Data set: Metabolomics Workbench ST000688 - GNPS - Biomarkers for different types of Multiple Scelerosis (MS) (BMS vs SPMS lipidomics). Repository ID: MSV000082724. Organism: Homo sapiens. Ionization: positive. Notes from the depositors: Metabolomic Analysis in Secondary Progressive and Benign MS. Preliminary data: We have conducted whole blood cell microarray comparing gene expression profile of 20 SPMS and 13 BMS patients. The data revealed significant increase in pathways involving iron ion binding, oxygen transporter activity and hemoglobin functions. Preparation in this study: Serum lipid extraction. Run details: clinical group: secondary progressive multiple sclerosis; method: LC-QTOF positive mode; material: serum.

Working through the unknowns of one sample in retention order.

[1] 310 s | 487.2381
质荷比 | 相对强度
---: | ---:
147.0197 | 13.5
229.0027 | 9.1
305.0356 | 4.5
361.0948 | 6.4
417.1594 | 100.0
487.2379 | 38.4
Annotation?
Likely formula C24H40O6P2 ([M+H]+, ion C24H41O6P2+).
Peak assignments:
  147.0197: C5H8O3P+
  229.0027: C5H11O6P2+
  305.0356: C11H15O6P2+ loss of C13H26
  361.0948: C15H23O6P2+ loss of C9H18
  417.1594: C19H31O6P2+ loss of C5H10
  487.2379: C24H41O6P2+ (precursor)
Structure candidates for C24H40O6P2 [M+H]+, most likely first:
  CC(C)(C)COP1OCC2(CO1)COP(Oc1ccc(C(C)(C)C)cc1C(C)(C)C)OC2 (in silico) (0.20)
  not listed (0.80)

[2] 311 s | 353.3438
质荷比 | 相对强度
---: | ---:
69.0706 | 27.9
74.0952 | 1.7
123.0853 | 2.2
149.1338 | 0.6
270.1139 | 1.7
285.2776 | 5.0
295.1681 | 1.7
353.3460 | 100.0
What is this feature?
Ranked ion formulas (unconfirmed): C23H45O2+ (score 0.48, explains 61%). Fragments with one fitting formula: 74.0952 C4H12N+, 69.0706 C5H9+.

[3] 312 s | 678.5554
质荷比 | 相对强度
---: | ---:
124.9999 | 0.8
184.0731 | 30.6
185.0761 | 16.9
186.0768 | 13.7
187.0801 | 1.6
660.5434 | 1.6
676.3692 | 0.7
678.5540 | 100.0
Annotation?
Ranked ion formulas (unconfirmed): C36H77N3O6P+ (score 0.49, explains 88%).

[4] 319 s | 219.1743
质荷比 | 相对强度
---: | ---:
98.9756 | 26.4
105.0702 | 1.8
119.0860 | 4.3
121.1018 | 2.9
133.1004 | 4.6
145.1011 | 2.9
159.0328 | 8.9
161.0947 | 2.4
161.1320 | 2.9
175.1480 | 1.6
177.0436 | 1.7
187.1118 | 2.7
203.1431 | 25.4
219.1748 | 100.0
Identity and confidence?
Ion formula C15H23O+; adduct and structure open.
Peak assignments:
  105.0702: C8H9+ loss of C7H14O
  119.0860: C9H11+ loss of C6H12O
  121.1018: C9H13+ loss of C6H10O
  133.1004: C10H13+ loss of C5H10O
  145.1011: C11H13+ loss of C4H10O
  161.0947: C11H13O+ loss of C4H10
  161.1320: C12H17+ loss of C3H6O
  175.1480: C13H19+ loss of C2H4O
  203.1431: C14H19O+ loss of CH4
  219.1748: C15H23O+ (precursor)
Structure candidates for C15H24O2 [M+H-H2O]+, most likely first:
  3,5-Di-tert-butyl-4-hydroxybenzyl alcohol, CC(C)(C)c1cc(CO)cc(C(C)(C)C)c1O (0.30)
  not listed (0.70)

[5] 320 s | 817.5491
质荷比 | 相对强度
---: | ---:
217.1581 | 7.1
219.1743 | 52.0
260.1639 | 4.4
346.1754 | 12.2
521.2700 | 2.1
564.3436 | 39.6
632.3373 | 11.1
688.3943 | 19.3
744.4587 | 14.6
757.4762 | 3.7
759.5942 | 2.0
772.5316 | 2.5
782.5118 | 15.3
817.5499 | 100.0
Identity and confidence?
Likely formula C48H69N3O7 ([M+NH4]+, ion C48H73N4O7+). Likely class: Benzene and substituted derivatives.
Peak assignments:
  217.1581: C15H21O+
  219.1743: C15H23O+
  260.1639: C16H22NO2+
  346.1754: C18H24N3O4+
  564.3436: C33H46N3O5+
  632.3373: C36H46N3O7+ loss of C12H27N
  688.3943: C40H54N3O7+ loss of C8H19N
  744.4587: C44H62N3O7+ loss of C4H11N
  757.4762: C46H65N2O7+ loss of C2H8N2
  772.5316: C47H70N3O6+ loss of CH3NO
  782.5118: C48H68N3O6+ loss of H2O + NH3
  817.5499: C48H73N4O7+ (precursor)
Structure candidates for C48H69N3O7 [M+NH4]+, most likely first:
  CC(C)(C)c1cc(Cn2c(=O)n(Cc3cc(C(C)(C)C)c(O)c(C(C)(C)C)c3)c(=O)n(C(O)c3cc(C(C)(C)C)c(O)c(C(C)(C)C)c3)c2=O)cc(C(C)(C)C)c1O (in silico) (0.12)
  CC(C)(C)c1cc(Cn2c(=O)n(Cc3cc(C(C)(C)C)c(O)c(C(C)(C)C)c3)c(=O)n(Cc3cc(C(C)(C)C)c(O)c(C(C)(C)CO)c3)c2=O)cc(C(C)(C)C)c1O (in silico) (0.04)
  not listed (0.84)

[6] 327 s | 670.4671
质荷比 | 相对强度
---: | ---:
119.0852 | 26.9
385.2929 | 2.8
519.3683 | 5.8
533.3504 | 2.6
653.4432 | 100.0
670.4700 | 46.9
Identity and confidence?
Likely formula C40H60O7 ([M+NH4]+, ion C40H64NO7+).
Peak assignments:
  119.0852: C9H11+
  519.3683: C31H51O6+ loss of C9H13NO
  653.4432: C40H61O7+ loss of NH3
  670.4700: C40H64NO7+ (precursor)
Structure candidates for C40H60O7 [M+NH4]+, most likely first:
  CCCCCCCCCCCCCCCCCC(=O)OCC(O)C1OC(c2ccc(C)cc2)OC2COC(c3ccc(C)cc3)OC21 (0.30)
  CCCCCCCCCCCCCCCCCC(=O)OCC(O)C1OC(c2ccc(C)c(C)c2)OC2COC(c3ccccc3)OC21 (in silico) (0.03)
  CCCCCCCCCCCCCCCC(=O)OCC(O)C1OC(c2ccc(CC)cc2)OC2COC(c3ccc(CC)cc3)OC21 (in silico) (0.03)
  not listed (0.64)

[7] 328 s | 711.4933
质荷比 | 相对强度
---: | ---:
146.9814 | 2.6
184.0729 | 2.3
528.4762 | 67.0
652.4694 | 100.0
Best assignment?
Tentative composition C42H67N2O7+. This ion alone may not settle the call.
Peak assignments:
  528.4762: C35H62NO2+ loss of C7H5NO5

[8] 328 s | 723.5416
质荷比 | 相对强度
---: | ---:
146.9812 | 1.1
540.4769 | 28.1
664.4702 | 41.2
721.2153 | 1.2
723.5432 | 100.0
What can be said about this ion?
A weak lead: SM 34:2;O2, C39H77N2O6P, [M+Na]+.
Peak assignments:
  664.4702: C36H68NNaO6P+ loss of C3H9N
  723.5432: C39H77N2NaO6P+ (precursor)

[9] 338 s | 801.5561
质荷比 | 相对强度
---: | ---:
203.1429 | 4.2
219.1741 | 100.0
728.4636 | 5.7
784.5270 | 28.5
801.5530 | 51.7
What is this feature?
Tentatively Irganox 3114, CC(C)(C)c1cc(Cn2c(=O)n(Cc3cc(C(C)(C)C)c(O)c(C(C)(C)C)c3)c(=O)n(Cc3cc(C(C)(C)C)c(O)c(C(C)(C)C)c3)c2=O)cc(C(C)(C)C)c1O (C48H69N3O6, [M+NH4]+).
Peak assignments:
  203.1429: C14H19O+
  219.1741: C15H23O+
  728.4636: C44H62N3O6+ loss of C4H11N
  784.5270: C48H70N3O6+ loss of NH3
  801.5530: C48H73N4O6+ (precursor)
Structure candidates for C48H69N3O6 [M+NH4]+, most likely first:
  Irganox 3114, CC(C)(C)c1cc(Cn2c(=O)n(Cc3cc(C(C)(C)C)c(O)c(C(C)(C)C)c3)c(=O)n(Cc3cc(C(C)(C)C)c(O)c(C(C)(C)C)c3)c2=O)cc(C(C)(C)C)c1O (0.66)
  not listed (0.34)

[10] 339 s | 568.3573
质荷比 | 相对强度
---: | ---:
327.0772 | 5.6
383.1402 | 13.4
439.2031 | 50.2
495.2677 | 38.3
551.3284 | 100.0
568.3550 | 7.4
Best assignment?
Likely formula C34H47O4P ([M+NH4]+, ion C34H51NO4P+).
Peak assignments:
  327.0772: C18H16O4P+
  383.1402: C22H24O4P+ loss of C12H27N
  439.2031: C26H32O4P+ loss of C8H19N
  495.2677: C30H40O4P+ loss of C4H11N
  551.3284: C34H48O4P+ loss of NH3
  568.3550: C34H51NO4P+ (precursor)
Structure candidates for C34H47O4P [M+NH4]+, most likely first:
  bis(2,4-ditert-butylphenyl) phenyl phosphate, CC(C)(C)c1ccc(OP(=O)(Oc2ccccc2)Oc2ccc(C(C)(C)C)cc2C(C)(C)C)c(C(C)(C)C)c1 (0.22)
  CC(C)(C)c1ccc(OP(=O)(Oc2ccc(C(C)(C)C)cc2)Oc2ccc(C(C)(C)C)cc2C(C)(C)C)cc1 (in silico) (0.12)
  not listed (0.66)

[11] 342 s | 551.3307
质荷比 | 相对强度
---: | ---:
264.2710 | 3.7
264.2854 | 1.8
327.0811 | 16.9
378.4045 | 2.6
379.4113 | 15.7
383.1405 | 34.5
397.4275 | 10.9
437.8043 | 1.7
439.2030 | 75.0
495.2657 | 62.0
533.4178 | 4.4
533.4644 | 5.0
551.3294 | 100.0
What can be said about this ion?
Likely formula C34H47O4P ([M+H]+, ion C34H48O4P+). Likely class: Organic phosphoric acids and derivatives. This scan alone may not settle the call.
Peak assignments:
  327.0811: C18H16O4P+
  383.1405: C22H24O4P+ loss of C12H24
  439.2030: C26H32O4P+ loss of C8H16
  495.2657: C30H40O4P+ loss of C4H8
  551.3294: C34H48O4P+ (precursor)
Structure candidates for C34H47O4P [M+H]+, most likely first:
  bis(2,4-ditert-butylphenyl) phenyl phosphate, CC(C)(C)c1ccc(OP(=O)(Oc2ccccc2)Oc2ccc(C(C)(C)C)cc2C(C)(C)C)c(C(C)(C)C)c1 (0.44)
  not listed (0.56)

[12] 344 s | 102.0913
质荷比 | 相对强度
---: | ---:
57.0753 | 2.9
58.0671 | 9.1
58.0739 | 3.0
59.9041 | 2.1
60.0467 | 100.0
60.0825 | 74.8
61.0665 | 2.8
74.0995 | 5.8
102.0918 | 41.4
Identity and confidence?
Tentative composition C5H12NO+.

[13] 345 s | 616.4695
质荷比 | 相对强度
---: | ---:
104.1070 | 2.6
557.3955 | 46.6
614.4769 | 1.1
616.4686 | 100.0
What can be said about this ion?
A weak lead: LPC O-24:0, C32H68NO6P, [M+Na]+. This scan alone may not settle the call.
Peak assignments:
  104.1070: C5H14NO+
  557.3955: C29H59NaO6P+ loss of C3H9N
  616.4686: C32H68NNaO6P+ (precursor)

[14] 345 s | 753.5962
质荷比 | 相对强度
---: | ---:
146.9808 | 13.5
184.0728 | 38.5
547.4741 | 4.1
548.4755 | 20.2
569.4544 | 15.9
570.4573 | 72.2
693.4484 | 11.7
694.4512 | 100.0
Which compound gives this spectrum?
Tentative composition C43H82N2O6P+. This scan alone may not settle the call.

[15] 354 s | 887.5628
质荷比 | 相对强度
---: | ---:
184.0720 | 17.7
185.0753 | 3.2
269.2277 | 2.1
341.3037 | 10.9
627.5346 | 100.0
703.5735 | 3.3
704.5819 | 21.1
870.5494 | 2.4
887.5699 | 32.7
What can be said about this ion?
A weak lead: PI 38:4, C47H83O13P, [M+H]+.
Peak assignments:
  341.3037: C21H41O3+
  627.5346: C41H71O4+
  887.5699: C47H84O13P+ (precursor)
